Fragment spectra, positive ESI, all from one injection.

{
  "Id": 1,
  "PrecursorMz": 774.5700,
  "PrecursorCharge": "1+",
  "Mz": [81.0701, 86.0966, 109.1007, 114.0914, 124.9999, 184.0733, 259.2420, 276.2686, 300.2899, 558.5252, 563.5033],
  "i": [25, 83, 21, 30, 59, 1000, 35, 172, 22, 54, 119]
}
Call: Likely the lipid PC 34:2;O (C42H80NO9P, [M+H]+). Confidence 0.82. Elutes at 20.0 min.
Peaks: 86.0966: C5H12N+ | 124.9999: C2H6O4P+ | 184.0733: C5H15NO4P+ | 276.2686: C19H34N+ | 558.5252: C37H68NO2+ | 563.5033: C36H67O4+

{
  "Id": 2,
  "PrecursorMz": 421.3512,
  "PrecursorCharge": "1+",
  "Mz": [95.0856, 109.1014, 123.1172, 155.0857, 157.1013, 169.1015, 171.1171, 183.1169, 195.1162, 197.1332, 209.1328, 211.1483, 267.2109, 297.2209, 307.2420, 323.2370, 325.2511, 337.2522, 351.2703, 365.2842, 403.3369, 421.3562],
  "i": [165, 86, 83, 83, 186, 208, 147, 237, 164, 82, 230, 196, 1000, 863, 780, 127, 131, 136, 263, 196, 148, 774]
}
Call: Low-mass fragments fit 171.1171 C13H15+, 169.1015 C13H13+, 157.1013 C12H13+, 155.0857 C12H11+, 123.1172 C9H15+, 109.1014 C8H13+, 95.0856 C7H11+. Elutes at 20.3 min.

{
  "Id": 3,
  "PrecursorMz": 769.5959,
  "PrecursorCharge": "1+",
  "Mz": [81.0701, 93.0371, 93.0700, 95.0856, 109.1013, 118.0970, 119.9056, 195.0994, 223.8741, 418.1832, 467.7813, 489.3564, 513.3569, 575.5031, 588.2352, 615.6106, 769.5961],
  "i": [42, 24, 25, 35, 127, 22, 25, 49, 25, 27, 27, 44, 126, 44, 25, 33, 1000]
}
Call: Ion C46H82NaO7+, likely [M+Na]+ of C46H82O7; structure open. This scan alone may not settle the call. Confidence 0.86. Elutes at 20.7 min.
Peaks: 81.0701: C6H9+ | 93.0700: C7H9+ | 95.0856: C7H11+ | 109.1013: C8H13+ | 195.0994: C9H16NaO3+ | 513.3569: C30H50NaO5+ | 615.6106: C42H79O2+ | 769.5961: C46H82NaO7+ precursor

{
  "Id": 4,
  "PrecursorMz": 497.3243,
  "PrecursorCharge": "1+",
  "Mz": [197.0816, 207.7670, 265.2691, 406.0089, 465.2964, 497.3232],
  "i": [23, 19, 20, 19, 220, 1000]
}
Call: Mass differences fit CH4O to 465.2964. Tentative formulas, best first: C24H50O8P+ (score 0.15, explains 60%). Elutes at 19.8 min.

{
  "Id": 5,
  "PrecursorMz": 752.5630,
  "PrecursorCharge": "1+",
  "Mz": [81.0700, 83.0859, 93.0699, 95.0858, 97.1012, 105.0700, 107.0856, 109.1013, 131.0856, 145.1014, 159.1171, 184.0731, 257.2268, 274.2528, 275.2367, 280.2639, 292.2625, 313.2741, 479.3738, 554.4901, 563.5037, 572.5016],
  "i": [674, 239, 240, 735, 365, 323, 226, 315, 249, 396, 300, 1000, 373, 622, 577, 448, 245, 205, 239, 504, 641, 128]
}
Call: Tentative composition C43H79NO7P+. This scan alone may not settle the call. Confidence 0.72. Elutes at 19.8 min.
Peaks: 81.0700: C6H9+ | 83.0859: C6H11+ | 93.0699: C7H9+ | 95.0858: C7H11+ | 97.1012: C7H13+ | 105.0700: C8H9+ | 107.0856: C8H11+ | 109.1013: C8H13+ | 131.0856: C10H11+ | 145.1014: C11H13+ | 159.1171: C12H15+ | 184.0731: C5H15NO4P+ | 257.2268: C19H29+ | 274.2528: C19H32N+ | 275.2367: C19H31O+ | 280.2639: C18H34NO+ | 292.2625: C19H34NO+ | 313.2741: C19H37O3+ | 563.5037: C36H67O4+

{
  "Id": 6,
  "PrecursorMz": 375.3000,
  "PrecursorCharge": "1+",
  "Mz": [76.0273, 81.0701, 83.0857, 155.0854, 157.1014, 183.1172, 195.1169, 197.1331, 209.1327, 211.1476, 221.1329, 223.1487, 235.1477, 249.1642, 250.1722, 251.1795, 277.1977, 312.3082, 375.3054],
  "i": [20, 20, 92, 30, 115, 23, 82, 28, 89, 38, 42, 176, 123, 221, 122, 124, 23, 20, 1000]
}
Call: Low-mass fragments fit 157.1014 C12H13+, 155.0854 C12H11+, 83.0857 C6H11+, 81.0701 C6H9+. Tentative formulas, best first: C23H39N2O2+ (score 0.10, explains 37%). Elutes at 20.8 min.

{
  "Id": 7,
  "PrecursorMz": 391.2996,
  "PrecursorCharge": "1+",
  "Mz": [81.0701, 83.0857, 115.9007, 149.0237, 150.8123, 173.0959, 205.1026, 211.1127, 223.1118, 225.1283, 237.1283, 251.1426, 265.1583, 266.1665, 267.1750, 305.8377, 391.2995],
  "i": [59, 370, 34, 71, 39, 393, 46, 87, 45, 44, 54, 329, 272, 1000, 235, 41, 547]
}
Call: Tentative composition C28H39O+. The call may need more than this one scan. Confidence 0.54. Elutes at 20.9 min.
Peaks: 81.0701: C6H9+ | 83.0857: C6H11+ | 173.0959: C12H13O+ | 211.1127: C15H15O+ | 223.1118: C16H15O+ | 225.1283: C16H17O+ | 237.1283: C17H17O+ | 251.1426: C18H19O+ | 265.1583: C19H21O+ | 266.1665: C19H22O+• | 267.1750: C19H23O+ | 391.2995: C28H39O+ precursor

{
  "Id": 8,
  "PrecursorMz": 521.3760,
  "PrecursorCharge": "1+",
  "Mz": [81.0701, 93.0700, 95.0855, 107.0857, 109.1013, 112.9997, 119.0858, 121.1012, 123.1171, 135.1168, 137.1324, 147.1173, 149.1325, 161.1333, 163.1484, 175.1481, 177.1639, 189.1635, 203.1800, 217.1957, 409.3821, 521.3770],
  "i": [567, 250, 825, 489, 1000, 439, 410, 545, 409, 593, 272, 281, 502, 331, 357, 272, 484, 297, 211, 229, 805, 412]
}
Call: Low-mass fragments fit 163.1484 C12H19+, 161.1333 C12H17+, 149.1325 C11H17+, 147.1173 C11H15+, 137.1324 C10H17+, 135.1168 C10H15+, 123.1171 C9H15+, 121.1012 C9H13+, 119.0858 C9H11+, 109.1013 C8H13+, 107.0857 C8H11+, 95.0855 C7H11+, 93.0700 C7H9+, 81.0701 C6H9+. Tentative formulas, best first: C31H54O4P+ (score 0.28, explains 100%). Elutes at 20.6 min.

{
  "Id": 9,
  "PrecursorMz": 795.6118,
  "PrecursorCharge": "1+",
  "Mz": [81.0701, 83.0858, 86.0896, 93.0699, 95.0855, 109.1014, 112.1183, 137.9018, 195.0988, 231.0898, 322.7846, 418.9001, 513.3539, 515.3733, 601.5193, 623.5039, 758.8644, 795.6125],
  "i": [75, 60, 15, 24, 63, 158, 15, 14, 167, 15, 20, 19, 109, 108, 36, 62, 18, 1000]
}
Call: Tentative composition C48H84NaO7+. Elutes at 20.7 min.
Peaks: 81.0701: C6H9+ | 83.0858: C6H11+ | 93.0699: C7H9+ | 95.0855: C7H11+ | 109.1014: C8H13+ | 195.0988: C9H16NaO3+ | 513.3539: C30H50NaO5+ | 795.6125: C48H84NaO7+ precursor

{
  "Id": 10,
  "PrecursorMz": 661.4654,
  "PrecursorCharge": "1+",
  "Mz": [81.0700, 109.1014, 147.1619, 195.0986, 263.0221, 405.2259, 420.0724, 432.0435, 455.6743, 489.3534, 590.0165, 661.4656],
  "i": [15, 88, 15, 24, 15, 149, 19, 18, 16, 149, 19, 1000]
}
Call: Tentative composition C37H66NaO8+. Elutes at 20.7 min.
Peaks: 81.0700: C6H9+ | 109.1014: C8H13+ | 195.0986: C9H16NaO3+ | 405.2259: C21H34NaO6+ | 489.3534: C28H50NaO5+ | 661.4656: C37H66NaO8+ precursor

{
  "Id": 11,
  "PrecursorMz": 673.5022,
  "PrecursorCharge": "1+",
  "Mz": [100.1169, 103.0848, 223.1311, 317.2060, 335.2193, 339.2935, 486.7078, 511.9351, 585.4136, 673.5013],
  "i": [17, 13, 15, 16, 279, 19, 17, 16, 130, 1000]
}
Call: Tentative composition C39H70NaO7+. Elutes at 20.9 min.
Peaks: 223.1311: C11H20NaO3+ | 335.2193: C18H32NaO4+ | 585.4136: C34H58NaO6+ | 673.5013: C39H70NaO7+ precursor

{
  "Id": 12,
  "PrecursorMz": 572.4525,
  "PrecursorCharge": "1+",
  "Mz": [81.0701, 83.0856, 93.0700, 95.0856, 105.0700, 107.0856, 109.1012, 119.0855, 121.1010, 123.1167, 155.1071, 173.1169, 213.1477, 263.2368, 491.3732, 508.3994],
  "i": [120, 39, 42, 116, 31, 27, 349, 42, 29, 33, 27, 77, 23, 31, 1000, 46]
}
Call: Tentative composition C32H62NO7+. Confidence 0.56. Elutes at 20.0 min.
Peaks: 81.0701: C6H9+ | 93.0700: C7H9+ | 95.0856: C7H11+ | 109.1012: C8H13+ | 119.0855: C9H11+ | 173.1169: C9H17O3+ | 491.3732: C30H51O5+ | 508.3994: C30H54NO5+

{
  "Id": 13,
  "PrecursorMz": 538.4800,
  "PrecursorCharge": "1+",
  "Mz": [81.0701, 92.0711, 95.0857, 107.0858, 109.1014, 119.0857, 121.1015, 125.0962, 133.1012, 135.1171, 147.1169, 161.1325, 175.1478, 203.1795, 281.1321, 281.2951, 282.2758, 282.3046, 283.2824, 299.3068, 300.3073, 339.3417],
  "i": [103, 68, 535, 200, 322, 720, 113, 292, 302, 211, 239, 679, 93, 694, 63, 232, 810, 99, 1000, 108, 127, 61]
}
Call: Low-mass fragments fit 161.1325 C12H17+, 147.1169 C11H15+, 135.1171 C10H15+, 133.1012 C10H13+, 125.0962 C8H13O+, 121.1015 C9H13+, 119.0857 C9H11+, 109.1014 C8H13+, 107.0858 C8H11+, 95.0857 C7H11+, 92.0711 C3H10NO2+, 81.0701 C6H9+. Elutes at 20.5 min.

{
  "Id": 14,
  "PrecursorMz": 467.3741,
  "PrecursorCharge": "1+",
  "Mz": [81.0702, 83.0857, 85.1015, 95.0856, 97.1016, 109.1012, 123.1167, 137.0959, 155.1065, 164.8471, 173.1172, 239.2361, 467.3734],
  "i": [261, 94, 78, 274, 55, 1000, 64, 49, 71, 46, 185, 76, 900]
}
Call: Tentative composition C28H51O5+. Confidence 0.73. Elutes at 20.4 min.
Peaks: 81.0702: C6H9+ | 83.0857: C6H11+ | 85.1015: C6H13+ | 95.0856: C7H11+ | 97.1016: C7H13+ | 109.1012: C8H13+ | 123.1167: C9H15+ | 137.0959: C9H13O+ | 155.1065: C9H15O2+ | 173.1172: C9H17O3+ | 239.2361: C16H31O+ | 467.3734: C28H51O5+ precursor

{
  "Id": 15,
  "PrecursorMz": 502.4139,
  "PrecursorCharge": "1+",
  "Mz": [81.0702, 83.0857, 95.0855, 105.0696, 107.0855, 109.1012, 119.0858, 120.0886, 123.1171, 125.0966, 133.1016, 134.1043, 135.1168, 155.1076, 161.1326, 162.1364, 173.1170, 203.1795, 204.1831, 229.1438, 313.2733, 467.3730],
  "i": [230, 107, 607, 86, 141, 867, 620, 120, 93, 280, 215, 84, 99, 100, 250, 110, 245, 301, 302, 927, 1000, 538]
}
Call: Tentative composition C28H56NO6+. Elutes at 20.0 min.
Peaks: 81.0702: C6H9+ | 83.0857: C6H11+ | 95.0855: C7H11+ | 105.0696: C8H9+ | 107.0855: C8H11+ | 109.1012: C8H13+ | 119.0858: C9H11+ | 123.1171: C9H15+ | 125.0966: C8H13O+ | 133.1016: C10H13+ | 135.1168: C10H15+ | 155.1076: C9H15O2+ | 161.1326: C12H17+ | 173.1170: C9H17O3+ | 203.1795: C15H23+ | 229.1438: C12H21O4+ | 313.2733: C19H37O3+ | 467.3730: C28H51O5+

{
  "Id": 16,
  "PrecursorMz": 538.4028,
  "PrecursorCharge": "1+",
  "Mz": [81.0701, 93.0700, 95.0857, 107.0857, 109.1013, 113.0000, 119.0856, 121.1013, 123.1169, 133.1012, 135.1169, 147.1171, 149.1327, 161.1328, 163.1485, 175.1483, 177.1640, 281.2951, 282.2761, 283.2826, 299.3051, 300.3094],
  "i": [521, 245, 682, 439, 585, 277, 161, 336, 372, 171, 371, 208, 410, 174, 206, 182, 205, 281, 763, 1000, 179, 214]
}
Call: Low-mass fragments fit 163.1485 C12H19+, 161.1328 C12H17+, 149.1327 C11H17+, 147.1171 C11H15+, 135.1169 C10H15+, 133.1012 C10H13+, 123.1169 C9H15+, 121.1013 C9H13+, 119.0856 C9H11+, 109.1013 C8H13+, 107.0857 C8H11+, 95.0857 C7H11+, 93.0700 C7H9+, 81.0701 C6H9+. Elutes at 20.6 min.

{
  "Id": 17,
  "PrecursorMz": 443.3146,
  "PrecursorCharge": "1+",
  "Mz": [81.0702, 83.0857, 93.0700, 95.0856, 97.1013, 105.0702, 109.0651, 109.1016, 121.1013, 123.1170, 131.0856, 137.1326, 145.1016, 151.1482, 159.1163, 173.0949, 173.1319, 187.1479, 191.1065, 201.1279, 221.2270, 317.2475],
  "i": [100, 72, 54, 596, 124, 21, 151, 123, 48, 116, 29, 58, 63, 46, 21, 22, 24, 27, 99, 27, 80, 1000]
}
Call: [M+H]+ of C28H42O4; a weak lead is Chaxine E, CC(C)C(C)CCC(C)C1CCC2C(=CC(=O)OC3(C)CCC=CC3=O)C(=O)CCC21C or something close to it. Likely class: Prenol lipids. Confidence 0.51. Elutes at 19.5 min.
Possible structures for C28H42O4 [M+H]+ (probability): Chaxine E, CC(C)C(C)CCC(C)C1CCC2C(=CC(=O)OC3(C)CCC=CC3=O)C(=O)CCC21C 0.33 | other 0.67
Peaks: 81.0702: C6H9+ | 83.0857: C6H11+ | 93.0700: C7H9+ | 95.0856: C7H11+ | 97.1013: C7H13+ | 109.0651: C7H9O+ | 109.1016: C8H13+ | 121.1013: C9H13+ | 123.1170: C9H15+ | 137.1326: C10H17+ | 145.1016: C11H13+ | 151.1482: C11H19+ | 191.1065: C12H15O2+ | 221.2270: C16H29+ | 317.2475: C21H33O2+

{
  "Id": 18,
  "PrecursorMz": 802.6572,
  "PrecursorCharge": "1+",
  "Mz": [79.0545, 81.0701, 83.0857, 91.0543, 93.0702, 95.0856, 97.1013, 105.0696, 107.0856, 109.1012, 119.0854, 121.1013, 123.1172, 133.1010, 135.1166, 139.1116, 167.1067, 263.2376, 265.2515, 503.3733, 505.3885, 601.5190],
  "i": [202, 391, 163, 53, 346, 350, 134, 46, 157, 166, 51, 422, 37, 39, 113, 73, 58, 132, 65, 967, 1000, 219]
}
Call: Low-mass fragments fit 135.1166 C10H15+, 121.1013 C9H13+, 119.0854 C9H11+, 109.1012 C8H13+, 107.0856 C8H11+, 97.1013 C7H13+, 95.0856 C7H11+, 93.0702 C7H9+, 91.0543 C7H7+, 83.0857 C6H11+, 81.0701 C6H9+, 79.0545 C6H7+. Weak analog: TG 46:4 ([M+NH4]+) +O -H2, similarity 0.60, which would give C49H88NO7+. Elutes at 20.8 min.

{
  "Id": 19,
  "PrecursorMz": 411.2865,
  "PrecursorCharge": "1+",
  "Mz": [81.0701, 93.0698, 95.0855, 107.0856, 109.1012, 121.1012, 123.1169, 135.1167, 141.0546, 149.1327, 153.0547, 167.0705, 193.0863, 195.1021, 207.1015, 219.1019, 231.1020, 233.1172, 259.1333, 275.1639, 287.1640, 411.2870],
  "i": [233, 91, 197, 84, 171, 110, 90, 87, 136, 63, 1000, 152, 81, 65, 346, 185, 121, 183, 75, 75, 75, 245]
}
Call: Low-mass fragments fit 153.0547 C8H9O3+, 149.1327 C11H17+, 141.0546 C7H9O3+, 135.1167 C10H15+, 123.1169 C9H15+, 121.1012 C9H13+, 109.1012 C8H13+, 107.0856 C8H11+, 95.0855 C7H11+, 93.0698 C7H9+, 81.0701 C6H9+. Elutes at 20.1 min.

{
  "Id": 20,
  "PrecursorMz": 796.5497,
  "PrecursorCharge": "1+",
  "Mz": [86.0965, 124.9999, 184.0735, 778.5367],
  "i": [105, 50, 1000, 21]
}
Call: Ion C44H79NO9P+, likely [M+H]+ of C44H78NO9P; structure open. Likely class: Glycerophospholipids. Confidence 0.79. Elutes at 20.1 min.
Peaks: 86.0965: C5H12N+ | 124.9999: C2H6O4P+ | 184.0735: C5H15NO4P+

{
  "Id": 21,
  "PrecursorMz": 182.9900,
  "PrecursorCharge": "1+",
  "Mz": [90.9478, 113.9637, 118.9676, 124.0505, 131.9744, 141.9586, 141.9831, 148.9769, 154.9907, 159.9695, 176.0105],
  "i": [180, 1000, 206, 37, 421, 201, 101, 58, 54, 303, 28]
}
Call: Reads as inorganic or metal-containing ion. Confidence 0.80. Elutes at 20.3 min.

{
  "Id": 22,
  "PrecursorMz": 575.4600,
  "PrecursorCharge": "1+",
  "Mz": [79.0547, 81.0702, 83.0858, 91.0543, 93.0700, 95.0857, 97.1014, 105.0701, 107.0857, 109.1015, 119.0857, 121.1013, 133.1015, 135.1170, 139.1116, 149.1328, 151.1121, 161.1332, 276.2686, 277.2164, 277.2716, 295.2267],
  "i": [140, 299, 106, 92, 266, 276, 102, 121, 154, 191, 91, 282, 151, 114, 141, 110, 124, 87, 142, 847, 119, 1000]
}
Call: Low-mass fragments fit 161.1332 C12H17+, 151.1121 C10H15O+, 149.1328 C11H17+, 135.1170 C10H15+, 133.1015 C10H13+, 121.1013 C9H13+, 119.0857 C9H11+, 109.1015 C8H13+, 107.0857 C8H11+, 105.0701 C8H9+, 97.1014 C7H13+, 95.0857 C7H11+, 93.0700 C7H9+, 91.0543 C7H7+, 83.0858 C6H11+, 81.0702 C6H9+, 79.0547 C6H7+. Elutes at 20.8 min.

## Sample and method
Source: Fusarium culmorum
Instrument: Q-Exactive
Preparation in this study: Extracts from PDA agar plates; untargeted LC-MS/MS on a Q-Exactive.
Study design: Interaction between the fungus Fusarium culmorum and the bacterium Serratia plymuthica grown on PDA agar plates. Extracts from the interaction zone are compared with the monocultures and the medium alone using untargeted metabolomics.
Treatment: monoculture
Medium: PDA agar
Dataset: Fusarium - Serratia Interaction
Keywords: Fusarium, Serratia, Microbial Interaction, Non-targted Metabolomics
